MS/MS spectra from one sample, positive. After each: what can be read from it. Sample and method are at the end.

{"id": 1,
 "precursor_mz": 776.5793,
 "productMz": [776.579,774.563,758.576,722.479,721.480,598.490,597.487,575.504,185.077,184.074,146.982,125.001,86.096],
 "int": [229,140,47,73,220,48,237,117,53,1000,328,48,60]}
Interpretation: Best ion formula, uncertain: C42H83NO9P+. (p = 0.62). Elutes at 12.2 min.
Annotated peaks: 86.096 C5H12N+ | 776.579 C42H83NO9P+ precursor

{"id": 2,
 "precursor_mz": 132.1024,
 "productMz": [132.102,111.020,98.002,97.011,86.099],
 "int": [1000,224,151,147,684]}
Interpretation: Composition C6H14NO2+; not identified further. Elutes at 12.2 min.

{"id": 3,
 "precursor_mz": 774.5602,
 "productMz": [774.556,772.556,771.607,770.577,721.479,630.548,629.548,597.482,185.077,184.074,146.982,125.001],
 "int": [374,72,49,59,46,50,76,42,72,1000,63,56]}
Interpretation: Likely formula C42H80NO9P ([M+H]+, ion C42H81NO9P+). (p = 0.90). Elutes at 12.3 min.
Annotated peaks: 125.001 C2H6O4P+ | 629.548 C41H73O4+ | 774.556 C42H81NO9P+ precursor

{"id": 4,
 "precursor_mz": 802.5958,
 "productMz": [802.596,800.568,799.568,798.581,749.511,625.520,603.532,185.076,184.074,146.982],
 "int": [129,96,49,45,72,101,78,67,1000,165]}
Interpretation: Likely the lipid PC 36:2;O (C44H84NO9P, [M+H]+). (p = 0.77). Elutes at 12.3 min.
Annotated peaks: 184.074 C5H15NO4P+ | 603.532 C39H71O4+ | 625.520 C41H69O4+ | 802.596 C44H85NO9P+ precursor

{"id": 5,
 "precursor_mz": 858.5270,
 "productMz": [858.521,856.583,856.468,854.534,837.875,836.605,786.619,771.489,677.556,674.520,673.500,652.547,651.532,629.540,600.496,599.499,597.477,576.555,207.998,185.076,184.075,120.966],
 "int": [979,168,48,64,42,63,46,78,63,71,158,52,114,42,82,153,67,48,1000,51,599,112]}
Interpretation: Likely the lipid PS 40:6 (C46H78NO10P, [M+Na]+). (p = 0.75). Elutes at 12.7 min.
Annotated peaks: 184.075 C12H10NO+ | 858.521 C46H78NNaO10P+ precursor

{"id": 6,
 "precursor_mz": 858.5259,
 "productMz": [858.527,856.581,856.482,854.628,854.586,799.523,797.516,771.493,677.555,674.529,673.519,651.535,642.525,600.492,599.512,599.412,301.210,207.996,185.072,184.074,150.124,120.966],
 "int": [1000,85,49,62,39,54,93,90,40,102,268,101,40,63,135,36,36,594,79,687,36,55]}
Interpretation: Best ion formula, uncertain: C46H78NNaO10P+. A better scan would help confirm this. (p = 0.80). Elutes at 12.7 min.
Annotated peaks: 150.124 C8H17NNa+ | 207.996 C3H8NNaO6P+ | 799.523 C45H77NaO8P+ (loss of CHNO2) | 858.527 C46H78NNaO10P+ precursor

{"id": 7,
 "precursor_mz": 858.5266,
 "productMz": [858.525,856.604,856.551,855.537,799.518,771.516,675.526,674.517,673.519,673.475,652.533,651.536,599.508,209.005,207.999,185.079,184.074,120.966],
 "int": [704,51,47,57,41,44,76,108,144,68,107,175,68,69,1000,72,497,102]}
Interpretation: Likely the lipid PS 40:6 (C46H78NO10P, [M+Na]+). (p = 0.77). Elutes at 12.8 min.
Annotated peaks: 184.074 C12H10NO+ | 858.525 C46H78NNaO10P+ precursor

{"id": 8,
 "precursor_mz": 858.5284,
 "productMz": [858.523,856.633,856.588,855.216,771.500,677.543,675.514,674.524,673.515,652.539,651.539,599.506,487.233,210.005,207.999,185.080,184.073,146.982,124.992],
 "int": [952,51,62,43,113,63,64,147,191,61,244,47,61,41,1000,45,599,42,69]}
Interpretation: A weak lead: PS 40:6, C46H78NO10P, [M+Na]+. (p = 0.50). Elutes at 12.8 min.
Annotated peaks: 146.982 C2H5NaO4P+ | 185.080 C9H13O4+ | 858.523 C46H78NNaO10P+ precursor

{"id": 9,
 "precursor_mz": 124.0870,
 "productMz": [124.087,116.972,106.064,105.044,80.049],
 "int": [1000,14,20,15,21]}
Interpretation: Likely formula C6H9N3 ([M+H]+, ion C6H10N3+). Elutes at 12.8 min.

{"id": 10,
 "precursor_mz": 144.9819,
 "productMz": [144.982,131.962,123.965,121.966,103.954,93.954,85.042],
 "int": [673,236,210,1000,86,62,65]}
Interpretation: Reads as inorganic or metal-containing ion. (p = 0.80). Elutes at 12.9 min.

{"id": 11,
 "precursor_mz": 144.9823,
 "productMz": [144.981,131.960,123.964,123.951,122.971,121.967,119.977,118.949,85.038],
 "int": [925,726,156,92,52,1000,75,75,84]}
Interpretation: Reads as inorganic or metal-containing ion. (p = 0.80). Elutes at 13.0 min.

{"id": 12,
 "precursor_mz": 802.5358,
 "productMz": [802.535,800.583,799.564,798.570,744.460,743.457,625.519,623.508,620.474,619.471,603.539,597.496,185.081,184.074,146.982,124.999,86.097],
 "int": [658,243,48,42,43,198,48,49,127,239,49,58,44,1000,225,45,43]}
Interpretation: Likely formula C46H76NO8P ([M+H]+, ion C46H77NO8P+). (p = 0.83). Elutes at 13.1 min.
Annotated peaks: 86.097 C5H12N+ | 124.999 C2H6O4P+ | 184.074 C5H15NO4P+ | 185.081 C9H13O4+ | 597.496 C36H70O4P+ | 743.457 C43H68O8P+ (loss of C3H9N) | 802.535 C46H77NO8P+ precursor

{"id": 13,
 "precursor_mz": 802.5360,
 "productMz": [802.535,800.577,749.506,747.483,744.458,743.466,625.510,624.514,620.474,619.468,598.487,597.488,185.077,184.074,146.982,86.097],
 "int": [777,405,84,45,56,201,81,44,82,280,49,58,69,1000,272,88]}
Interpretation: Likely formula C46H76NO8P ([M+H]+, ion C46H77NO8P+). (p = 0.76). Elutes at 13.1 min.
Annotated peaks: 86.097 C5H12N+ | 184.074 C12H10NO+ | 743.466 C43H68O8P+ (loss of C3H9N) | 744.458 C42H67NO8P+ (loss of C4H10) | 749.506 C43H74O8P+ (loss of C3H3N) | 802.535 C46H77NO8P+ precursor

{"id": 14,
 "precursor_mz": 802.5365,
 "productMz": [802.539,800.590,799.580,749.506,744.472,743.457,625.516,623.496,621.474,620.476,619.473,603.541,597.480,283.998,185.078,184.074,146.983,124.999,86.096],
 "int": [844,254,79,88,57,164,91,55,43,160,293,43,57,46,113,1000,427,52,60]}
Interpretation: Likely formula C46H76NO8P ([M+H]+, ion C46H77NO8P+). (p = 0.80). Elutes at 13.2 min.
Annotated peaks: 86.096 C5H12N+ | 124.999 C2H6O4P+ | 146.983 C4H4O4P+ | 184.074 C12H10NO+ | 743.457 C43H68O8P+ (loss of C3H9N) | 749.506 C43H74O8P+ (loss of C3H3N) | 802.539 C46H77NO8P+ precursor

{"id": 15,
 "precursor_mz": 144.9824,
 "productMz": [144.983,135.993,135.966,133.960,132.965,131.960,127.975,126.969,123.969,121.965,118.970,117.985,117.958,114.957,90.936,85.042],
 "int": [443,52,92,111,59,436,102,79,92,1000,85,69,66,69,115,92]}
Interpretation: Reads as inorganic or metal-containing ion. A better scan would help confirm this. (p = 0.78). Elutes at 13.2 min.

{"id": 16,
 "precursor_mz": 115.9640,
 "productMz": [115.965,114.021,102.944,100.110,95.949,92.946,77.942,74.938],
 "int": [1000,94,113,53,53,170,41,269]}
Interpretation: Probably not a sample metabolite as such: nickel adduct ion, NiC2H4NO+. (p = 0.58). Elutes at 13.3 min.

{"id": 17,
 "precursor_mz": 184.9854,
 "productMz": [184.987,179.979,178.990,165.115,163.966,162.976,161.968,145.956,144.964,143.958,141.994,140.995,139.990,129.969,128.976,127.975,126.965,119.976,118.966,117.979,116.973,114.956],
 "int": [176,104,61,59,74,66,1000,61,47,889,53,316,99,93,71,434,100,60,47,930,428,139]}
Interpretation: Reads as inorganic or metal-containing ion. (p = 0.80). Elutes at 13.3 min.

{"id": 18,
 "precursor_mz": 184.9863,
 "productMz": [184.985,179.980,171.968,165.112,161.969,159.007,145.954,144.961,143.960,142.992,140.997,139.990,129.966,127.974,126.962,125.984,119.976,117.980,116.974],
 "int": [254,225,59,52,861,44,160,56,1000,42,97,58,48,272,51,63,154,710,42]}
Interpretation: Reads as inorganic or metal-containing ion. (p = 0.80). Elutes at 13.3 min.

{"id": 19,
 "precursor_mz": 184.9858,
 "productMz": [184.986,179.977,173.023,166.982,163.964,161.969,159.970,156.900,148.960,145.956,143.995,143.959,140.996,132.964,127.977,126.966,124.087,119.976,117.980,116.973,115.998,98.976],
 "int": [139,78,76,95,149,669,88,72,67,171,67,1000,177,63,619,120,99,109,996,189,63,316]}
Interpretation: Reads as inorganic or metal-containing ion. (p = 0.80). Elutes at 13.4 min.

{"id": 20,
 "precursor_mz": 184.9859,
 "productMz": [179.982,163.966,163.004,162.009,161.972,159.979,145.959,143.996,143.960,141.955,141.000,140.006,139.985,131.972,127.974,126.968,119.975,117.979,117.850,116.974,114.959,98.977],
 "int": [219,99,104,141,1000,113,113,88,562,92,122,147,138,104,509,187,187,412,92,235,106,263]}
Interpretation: Reads as inorganic or metal-containing ion. (p = 0.80). Elutes at 13.4 min.

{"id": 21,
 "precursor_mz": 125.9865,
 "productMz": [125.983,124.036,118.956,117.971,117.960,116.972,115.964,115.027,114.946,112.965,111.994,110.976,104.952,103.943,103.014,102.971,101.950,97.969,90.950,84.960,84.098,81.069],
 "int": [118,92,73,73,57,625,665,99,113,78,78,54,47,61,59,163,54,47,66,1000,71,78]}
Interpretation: Reads as inorganic or metal-containing ion. (p = 0.80). Elutes at 13.4 min.

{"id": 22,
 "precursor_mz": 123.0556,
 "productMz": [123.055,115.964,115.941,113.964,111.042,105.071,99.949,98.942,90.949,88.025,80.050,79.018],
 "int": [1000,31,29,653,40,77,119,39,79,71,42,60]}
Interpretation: Best ion formula, uncertain: C6H7N2O+. Elutes at 13.4 min.

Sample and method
Source: Mus musculus
Acquired on: maXis
Health: autism spectrum disorder model
Dataset: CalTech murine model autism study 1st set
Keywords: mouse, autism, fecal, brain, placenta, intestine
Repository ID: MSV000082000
